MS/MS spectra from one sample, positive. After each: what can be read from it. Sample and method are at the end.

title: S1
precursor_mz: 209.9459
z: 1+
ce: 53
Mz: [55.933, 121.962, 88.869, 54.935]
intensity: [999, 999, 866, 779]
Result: Reads as inorganic or metal-containing ion. Retention time: 951 s.

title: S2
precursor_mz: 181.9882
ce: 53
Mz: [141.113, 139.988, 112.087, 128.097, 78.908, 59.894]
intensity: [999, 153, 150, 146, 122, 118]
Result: No formula scored well. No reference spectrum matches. Retention time: 957 s.

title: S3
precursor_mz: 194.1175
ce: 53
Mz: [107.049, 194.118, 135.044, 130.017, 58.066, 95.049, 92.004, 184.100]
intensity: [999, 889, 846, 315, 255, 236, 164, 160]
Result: Losses from the precursor: C3H9N to 135.044. No formula scored well. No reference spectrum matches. Retention time: 960 s.

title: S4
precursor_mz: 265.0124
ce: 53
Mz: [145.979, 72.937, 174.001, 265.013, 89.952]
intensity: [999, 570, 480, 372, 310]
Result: Reads as inorganic or metal-containing ion. Retention time: 973 s.

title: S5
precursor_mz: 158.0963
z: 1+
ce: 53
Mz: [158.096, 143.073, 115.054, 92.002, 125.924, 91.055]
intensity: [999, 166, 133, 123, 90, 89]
annotation: ["precursor", "C10H9N+•", "C9H7+ loss of C2H5N", null, null, "C7H7+ loss of C4H5N"]
Result: Likely formula C11H11N ([M+H]+, ion C11H12N+). Retention time: 986 s.
Chance of each structure for C11H11N [M+H]+: 2,6-Dimethylquinoline, Cc1ccc2nc(C)ccc2c1 (26%) | 2,7-dimethylquinoline, Cc1ccc2ccc(C)nc2c1 (3%) | none of these (71%)

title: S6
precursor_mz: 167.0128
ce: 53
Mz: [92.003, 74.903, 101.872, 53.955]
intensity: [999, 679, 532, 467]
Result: Reads as inorganic or metal-containing ion. Retention time: 1012 s.

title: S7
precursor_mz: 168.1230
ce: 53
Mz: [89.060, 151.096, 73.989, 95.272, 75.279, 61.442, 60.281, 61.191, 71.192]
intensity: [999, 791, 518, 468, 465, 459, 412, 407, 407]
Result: The ion is C6H18NO4+. Some main peaks are unassigned, so the spectrum may be mixed. Retention time: 1012 s.

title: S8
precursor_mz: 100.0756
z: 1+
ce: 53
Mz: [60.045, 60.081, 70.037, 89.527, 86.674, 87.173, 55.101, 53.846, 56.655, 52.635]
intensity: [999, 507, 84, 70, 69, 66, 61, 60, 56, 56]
annotation: ["C2H6NO+ loss of C3H4", null, null, null, null, null, null, null, null, null]
Result: The ion is C5H10NO+. Retention time: 1028 s.

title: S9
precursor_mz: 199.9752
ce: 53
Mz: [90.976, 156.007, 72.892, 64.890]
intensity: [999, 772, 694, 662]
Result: Reads as inorganic or metal-containing ion. Retention time: 1044 s.

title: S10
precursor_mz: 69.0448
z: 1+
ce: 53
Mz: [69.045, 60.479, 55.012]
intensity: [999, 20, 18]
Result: Ion formula probably C3H5N2+. Another ion of the same compound would help confirm this. Retention time: 1050 s.

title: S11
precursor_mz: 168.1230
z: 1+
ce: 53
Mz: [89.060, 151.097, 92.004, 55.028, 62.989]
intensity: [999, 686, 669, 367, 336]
annotation: ["C4H9O2+ loss of C2H9NO2", "C6H15O4+ loss of NH3", null, null, null]
Result: Ion formula probably C6H18NO4+. Retention time: 1050 s.
Chance of each structure for C6H14O4 [M+NH4]+: Triethylene glycol, OCCOCCOCCO (30%) | 2-[2-(methoxymethoxy)ethoxy]ethanol, COCOCCOCCO (4%) | none of these (66%)

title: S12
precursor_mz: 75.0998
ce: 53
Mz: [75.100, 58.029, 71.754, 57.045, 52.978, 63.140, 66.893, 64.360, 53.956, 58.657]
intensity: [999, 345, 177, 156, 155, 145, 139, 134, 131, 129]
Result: Ion formula probably C4H12N+. The selected precursor is its M+1 isotope peak. Retention time: 1053 s.

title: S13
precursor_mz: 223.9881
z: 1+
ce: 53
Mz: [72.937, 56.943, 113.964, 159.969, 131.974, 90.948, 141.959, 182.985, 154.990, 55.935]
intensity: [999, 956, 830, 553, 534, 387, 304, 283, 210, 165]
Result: Reads as inorganic or metal-containing ion. The spectrum may be mixed. Retention time: 1057 s.

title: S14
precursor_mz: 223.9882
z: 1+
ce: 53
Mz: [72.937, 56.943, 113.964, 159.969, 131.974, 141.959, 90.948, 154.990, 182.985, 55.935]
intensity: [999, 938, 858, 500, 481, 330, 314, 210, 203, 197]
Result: Reads as inorganic or metal-containing ion. The spectrum may be mixed. Retention time: 1082 s.

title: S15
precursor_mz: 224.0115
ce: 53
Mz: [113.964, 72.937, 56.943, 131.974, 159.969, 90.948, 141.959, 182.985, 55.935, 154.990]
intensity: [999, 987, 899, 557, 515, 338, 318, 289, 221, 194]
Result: Reads as inorganic or metal-containing ion. The spectrum may be mixed. Retention time: 1082 s.

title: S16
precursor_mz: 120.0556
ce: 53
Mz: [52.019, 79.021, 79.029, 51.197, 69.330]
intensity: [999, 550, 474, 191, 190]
annotation: ["C3H2N+ loss of C3H4N2", null, "C4H3N2+ loss of C2H3N", null, null]
Result: The ion is C6H6N3+. Retention time: 1089 s.

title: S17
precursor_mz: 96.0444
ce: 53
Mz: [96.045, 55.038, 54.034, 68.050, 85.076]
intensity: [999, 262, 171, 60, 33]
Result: The ion is C5H6NO+. The spectrum may be mixed. Retention time: 1099 s.

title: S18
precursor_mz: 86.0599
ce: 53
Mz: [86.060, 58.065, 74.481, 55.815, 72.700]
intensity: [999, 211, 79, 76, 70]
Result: Ion formula probably C4H8NO+. This scan alone may not settle the call. Retention time: 1114 s.

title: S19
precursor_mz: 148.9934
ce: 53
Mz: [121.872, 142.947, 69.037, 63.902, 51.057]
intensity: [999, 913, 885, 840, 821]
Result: Reads as inorganic or metal-containing ion. Retention time: 1117 s.

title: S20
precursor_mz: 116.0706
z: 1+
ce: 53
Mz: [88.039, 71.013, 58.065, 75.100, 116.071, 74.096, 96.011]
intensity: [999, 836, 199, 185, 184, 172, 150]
annotation: ["C3H6NO2+ loss of C2H4", "C3H3O2+ loss of C2H7N", "C3H8N+ loss of C2H2O2", null, "precursor", null, null]
Result: Likely formula C5H9NO2 ([M+H]+, ion C5H10NO2+). Retention time: 1127 s.
Chance of each structure for C5H9NO2 [M+H]+: 3-ethoxyprop-2-enamide, CCOC=CC(N)=O (11%) | none of these (89%)

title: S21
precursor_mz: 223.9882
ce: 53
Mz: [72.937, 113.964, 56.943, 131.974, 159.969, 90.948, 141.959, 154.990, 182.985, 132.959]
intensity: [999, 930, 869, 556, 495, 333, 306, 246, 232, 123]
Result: Reads as inorganic or metal-containing ion. The spectrum may be mixed. Retention time: 1127 s.

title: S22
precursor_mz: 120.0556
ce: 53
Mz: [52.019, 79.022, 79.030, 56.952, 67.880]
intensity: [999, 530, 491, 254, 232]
annotation: ["C3H2N+ loss of C3H4N2", null, "C4H3N2+ loss of C2H3N", null, null]
Result: Ion formula probably C6H6N3+. Retention time: 1137 s.

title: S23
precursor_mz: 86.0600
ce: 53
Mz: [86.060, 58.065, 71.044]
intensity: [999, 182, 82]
annotation: ["precursor", "C3H8N+ loss of CO", null]
Result: Ion formula probably C4H8NO+. This scan alone may not settle the call. Retention time: 1137 s.
Chance of each structure for C4H7NO [M+H]+: 1,3-dimethylaziridin-2-one, CC1C(=O)N1C (15%) | 3-ethylaziridin-2-one, CCC1NC1=O (4%) | 3,3-dimethylaziridin-2-one, CC1(C)NC1=O (3%) | none of these (78%)

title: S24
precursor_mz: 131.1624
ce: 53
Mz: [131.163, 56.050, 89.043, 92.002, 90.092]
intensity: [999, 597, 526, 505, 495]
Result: Ion formula probably C8H20N+. The selected precursor is its M+1 isotope peak. The spectrum may be mixed. Retention time: 1140 s.

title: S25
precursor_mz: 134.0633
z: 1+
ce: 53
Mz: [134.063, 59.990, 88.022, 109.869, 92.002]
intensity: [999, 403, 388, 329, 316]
annotation: ["precursor", "CH2NS+ loss of C4H10O", "C3H6NS+ loss of C2H6O", null, null]
Result: Likely formula C5H11NOS ([M+H]+, ion C5H12NOS+). Retention time: 1173 s.
Chance of each structure for C5H11NOS [M+H]+: O-ethyl N-ethylcarbamothioate, CCNC(=S)OCC (9%) | N-methoxy-N-propan-2-ylmethanethioamide, CON(C=S)C(C)C (3%) | none of these (88%)

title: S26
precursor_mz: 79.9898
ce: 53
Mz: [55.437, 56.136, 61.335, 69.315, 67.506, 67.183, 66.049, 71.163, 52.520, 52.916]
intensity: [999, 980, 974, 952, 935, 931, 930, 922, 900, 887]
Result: Reads as inorganic or metal-containing ion. Retention time: 1191 s.

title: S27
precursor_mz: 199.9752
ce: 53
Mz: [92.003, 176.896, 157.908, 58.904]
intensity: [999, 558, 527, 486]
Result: Reads as inorganic or metal-containing ion. Retention time: 1201 s.

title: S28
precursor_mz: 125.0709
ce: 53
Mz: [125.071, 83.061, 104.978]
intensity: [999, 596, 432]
annotation: ["precursor", "C4H7N2+ loss of C2H2O", null]
Result: The ion is C6H9N2O+. This scan alone may not settle the call. Retention time: 1211 s.

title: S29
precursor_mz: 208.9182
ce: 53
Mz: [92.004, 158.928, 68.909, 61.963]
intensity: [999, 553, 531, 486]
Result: Reads as inorganic or metal-containing ion. Retention time: 1214 s.

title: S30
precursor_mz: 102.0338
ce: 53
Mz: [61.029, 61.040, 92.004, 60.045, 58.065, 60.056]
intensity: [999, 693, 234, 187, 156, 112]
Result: No formula scored well. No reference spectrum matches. The spectrum may be mixed. Retention time: 1246 s.

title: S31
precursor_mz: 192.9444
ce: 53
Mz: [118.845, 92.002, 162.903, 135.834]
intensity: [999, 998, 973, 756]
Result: Reads as inorganic or metal-containing ion. Retention time: 1263 s.

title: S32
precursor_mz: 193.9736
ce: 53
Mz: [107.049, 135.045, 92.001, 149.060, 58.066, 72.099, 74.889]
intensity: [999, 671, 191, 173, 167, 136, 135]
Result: No formula scored well. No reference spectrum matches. The spectrum may be mixed. Retention time: 1281 s.

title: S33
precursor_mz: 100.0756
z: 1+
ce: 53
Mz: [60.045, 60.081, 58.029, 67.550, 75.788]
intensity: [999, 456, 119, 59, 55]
annotation: ["C2H6NO+ loss of C3H4", null, "C2H4NO+ loss of C3H6", null, null]
Result: The ion is C5H10NO+. Retention time: 1291 s.

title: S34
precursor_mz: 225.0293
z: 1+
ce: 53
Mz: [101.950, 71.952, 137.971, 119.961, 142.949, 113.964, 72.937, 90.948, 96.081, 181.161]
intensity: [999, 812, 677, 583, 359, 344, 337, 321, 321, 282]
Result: Reads as inorganic or metal-containing ion. Retention time: 1320 s.

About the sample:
Mass spectrometer: Thermo Q Exactive Orbitrap
Run type: blank
Title: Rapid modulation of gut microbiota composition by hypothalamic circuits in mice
